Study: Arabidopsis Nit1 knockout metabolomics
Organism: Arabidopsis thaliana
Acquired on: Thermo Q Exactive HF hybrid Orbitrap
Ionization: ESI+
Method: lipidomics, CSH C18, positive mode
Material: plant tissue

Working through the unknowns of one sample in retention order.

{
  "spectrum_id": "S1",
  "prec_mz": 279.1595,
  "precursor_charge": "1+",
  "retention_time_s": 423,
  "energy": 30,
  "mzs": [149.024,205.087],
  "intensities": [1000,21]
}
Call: [M+H]+ of C16H22O4; a weak lead is Dibutyl phthalate, CCCCOC(=O)c1ccccc1C(=O)OCCCC or something close to it. Class: Benzene and substituted derivatives.
Peak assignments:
  149.024 = C8H5O3+
Ranked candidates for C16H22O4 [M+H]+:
  48% Dibutyl phthalate, CCCCOC(=O)c1ccccc1C(=O)OCCCC
  7% Diisobutyl phthalate, CC(C)COC(=O)c1ccccc1C(=O)OCC(C)C
  5% Octyl hydrogen phthalate, CCCCCCCCOC(=O)c1ccccc1C(=O)O
  40% something else

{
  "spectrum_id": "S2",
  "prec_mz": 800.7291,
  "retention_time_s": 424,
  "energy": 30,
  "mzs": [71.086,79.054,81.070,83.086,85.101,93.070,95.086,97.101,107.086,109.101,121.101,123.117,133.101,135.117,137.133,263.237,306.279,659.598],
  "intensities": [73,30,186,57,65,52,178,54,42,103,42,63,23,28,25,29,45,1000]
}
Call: Small ions: 123.117 C9H15+, 109.101 C8H13+, 97.101 C7H13+, 95.086 C7H11+, 93.070 C7H9+, 85.101 C6H13+, 83.086 C6H11+, 81.070 C6H9+, 71.086 C5H11+. No formula scored well. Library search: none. The spectrum may be mixed.

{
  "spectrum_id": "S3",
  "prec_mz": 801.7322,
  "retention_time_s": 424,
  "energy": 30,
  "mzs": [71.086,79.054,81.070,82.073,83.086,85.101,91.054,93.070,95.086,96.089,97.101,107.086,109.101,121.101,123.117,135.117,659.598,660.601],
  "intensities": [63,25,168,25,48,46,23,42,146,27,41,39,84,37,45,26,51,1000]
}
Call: Small ions: 109.101 C8H13+, 95.086 C7H11+, 81.070 C6H9+, 71.086 C5H11+. No formula scored well. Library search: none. The spectrum may be mixed.
